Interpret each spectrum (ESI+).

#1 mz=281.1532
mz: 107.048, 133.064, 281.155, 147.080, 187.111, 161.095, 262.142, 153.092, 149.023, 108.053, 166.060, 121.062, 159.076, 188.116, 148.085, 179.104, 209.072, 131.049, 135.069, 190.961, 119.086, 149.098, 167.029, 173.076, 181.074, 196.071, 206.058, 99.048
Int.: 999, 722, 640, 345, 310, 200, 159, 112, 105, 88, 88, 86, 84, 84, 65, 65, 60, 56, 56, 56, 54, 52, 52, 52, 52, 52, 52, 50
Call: Ion formula C19H21O2+; adduct and structure open. tR 3.3 min.
Assigned peaks: 119.086 C9H11+; 131.049 C9H7O+; 133.064 C9H9O+; 147.080 C10H11O+; 153.092 C9H13O2+; 187.111 C13H15O+ (loss of C6H6O); 281.155 C19H21O2+ precursor
Structure candidates for C19H22O3 [M+H-H2O]+, most likely first: 5-hydroxy-1-(2-hydroxyphenyl)-7-phenylheptan-3-one, O=C(CCc1ccccc1O)CC(O)CCc1ccccc1: 10%; not listed: 90%

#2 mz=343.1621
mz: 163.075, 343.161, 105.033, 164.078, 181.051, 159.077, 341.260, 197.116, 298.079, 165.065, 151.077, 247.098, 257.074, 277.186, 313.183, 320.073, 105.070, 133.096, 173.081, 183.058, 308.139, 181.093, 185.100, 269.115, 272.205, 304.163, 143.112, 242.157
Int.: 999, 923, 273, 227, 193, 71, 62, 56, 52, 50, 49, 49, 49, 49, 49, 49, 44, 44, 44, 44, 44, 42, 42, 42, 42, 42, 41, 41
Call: Best ion formula, uncertain: C17H24N2NaO4+. tR 3.3 min.
Assigned peaks: 105.033 C7H5O+; 105.070 C8H9+; 159.077 C9H12NaO+; 163.075 C10H11O2+; 165.065 C8H9N2O2+; 173.081 C8H13O4+; 181.051 C12H7NO+•

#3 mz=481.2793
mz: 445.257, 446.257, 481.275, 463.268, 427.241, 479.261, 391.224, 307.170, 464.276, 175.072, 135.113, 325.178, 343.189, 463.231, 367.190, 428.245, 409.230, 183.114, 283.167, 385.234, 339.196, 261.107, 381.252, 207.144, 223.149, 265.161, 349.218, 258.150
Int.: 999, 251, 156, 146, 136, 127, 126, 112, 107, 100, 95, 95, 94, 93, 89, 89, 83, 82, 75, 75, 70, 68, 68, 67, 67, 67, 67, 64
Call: Likely formula C26H40O8 ([M+H]+, ion C26H41O8+). A better scan would help confirm this. tR 3.4 min.
Assigned peaks: 223.149 C17H19+; 367.190 C23H27O4+; 391.224 C26H31O3+ (loss of H10O5); 445.257 C26H37O6+ (loss of 2 H2O); 463.268 C26H39O7+ (loss of H2O); 464.276 C26H40O7+•; 481.275 C26H41O8+ precursor

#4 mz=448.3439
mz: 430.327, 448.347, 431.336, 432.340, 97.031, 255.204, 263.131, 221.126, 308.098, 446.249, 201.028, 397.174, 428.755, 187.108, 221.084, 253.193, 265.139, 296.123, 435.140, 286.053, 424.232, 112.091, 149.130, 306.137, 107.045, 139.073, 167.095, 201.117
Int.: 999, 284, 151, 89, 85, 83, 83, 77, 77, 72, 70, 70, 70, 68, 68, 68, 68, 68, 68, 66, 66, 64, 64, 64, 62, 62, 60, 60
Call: Best ion formula, uncertain: C27H46NO4+. A better scan would help confirm this. tR 3.4 min.

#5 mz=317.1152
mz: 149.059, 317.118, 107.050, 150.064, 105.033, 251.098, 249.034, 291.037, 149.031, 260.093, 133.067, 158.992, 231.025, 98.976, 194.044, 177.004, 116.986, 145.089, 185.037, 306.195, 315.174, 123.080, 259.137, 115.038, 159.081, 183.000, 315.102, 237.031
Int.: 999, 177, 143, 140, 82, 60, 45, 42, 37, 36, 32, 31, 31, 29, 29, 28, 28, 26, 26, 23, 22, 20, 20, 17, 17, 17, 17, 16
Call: Likely formula C15H21ClO5 ([M+H]+, ion C15H22ClO5+). A better scan would help confirm this. tR 3.5 min.
Assigned peaks: 105.033 C7H5O+; 149.059 C9H9O2+; 317.118 C15H22ClO5+ precursor
Structure candidates for C15H21ClO5 [M+H]+, most likely first: 2-[2-[2-(2-chloroethoxy)ethoxy]ethoxy]ethyl benzoate, O=C(OCCOCCOCCOCCCl)c1ccccc1 (in silico): 10%; not listed: 90%

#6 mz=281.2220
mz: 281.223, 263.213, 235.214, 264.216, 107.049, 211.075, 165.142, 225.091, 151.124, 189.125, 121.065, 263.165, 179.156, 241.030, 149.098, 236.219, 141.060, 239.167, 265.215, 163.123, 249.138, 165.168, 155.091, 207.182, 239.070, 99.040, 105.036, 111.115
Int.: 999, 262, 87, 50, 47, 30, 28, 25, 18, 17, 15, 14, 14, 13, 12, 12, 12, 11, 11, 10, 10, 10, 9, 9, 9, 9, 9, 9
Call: Best ion formula, uncertain: C16H29N2O2+. tR 3.5 min.

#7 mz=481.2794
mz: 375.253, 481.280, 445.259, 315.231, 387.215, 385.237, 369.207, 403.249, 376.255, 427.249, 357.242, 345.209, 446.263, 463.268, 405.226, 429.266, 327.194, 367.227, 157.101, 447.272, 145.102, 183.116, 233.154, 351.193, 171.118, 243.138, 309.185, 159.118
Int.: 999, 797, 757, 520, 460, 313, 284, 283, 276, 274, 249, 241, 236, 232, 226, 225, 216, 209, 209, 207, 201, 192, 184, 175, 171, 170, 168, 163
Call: Likely formula C26H40O8 ([M+H]+, ion C26H41O8+). tR 3.5 min.
Assigned peaks: 145.102 C11H13+; 157.101 C12H13+; 183.116 C14H15+; 233.154 C15H21O2+; 243.138 C16H19O2+; 315.231 C21H31O2+; 357.242 C23H33O3+; 367.227 C24H31O3+; 369.207 C23H29O4+; 375.253 C23H35O4+; 385.237 C24H33O4+ (loss of C2H8O4); 387.215 C23H31O5+ (loss of C3H10O3); 403.249 C24H35O5+ (loss of C2H6O3); 405.226 C23H33O6+ (loss of C3H8O2); 427.249 C26H35O5+ (loss of 3 H2O); 445.259 C26H37O6+ (loss of 2 H2O); 463.268 C26H39O7+ (loss of H2O); 481.280 C26H41O8+ precursor

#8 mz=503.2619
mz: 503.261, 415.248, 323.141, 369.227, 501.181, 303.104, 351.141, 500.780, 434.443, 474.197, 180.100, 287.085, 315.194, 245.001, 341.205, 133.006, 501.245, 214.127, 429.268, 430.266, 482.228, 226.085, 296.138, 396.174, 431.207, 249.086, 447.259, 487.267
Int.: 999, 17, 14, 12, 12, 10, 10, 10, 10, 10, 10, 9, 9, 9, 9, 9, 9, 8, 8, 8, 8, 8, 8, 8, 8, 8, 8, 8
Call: Best ion formula, uncertain: C26H40NaO8+. A better scan would help confirm this. tR 3.5 min.

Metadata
Source: Homo sapiens
Instrument: maXis
Preparation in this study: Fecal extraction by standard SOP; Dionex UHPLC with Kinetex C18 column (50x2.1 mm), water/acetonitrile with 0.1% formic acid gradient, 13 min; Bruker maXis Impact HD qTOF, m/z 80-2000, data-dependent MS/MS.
Sample: material: feces
Project: Danone fermentation study
MassIVE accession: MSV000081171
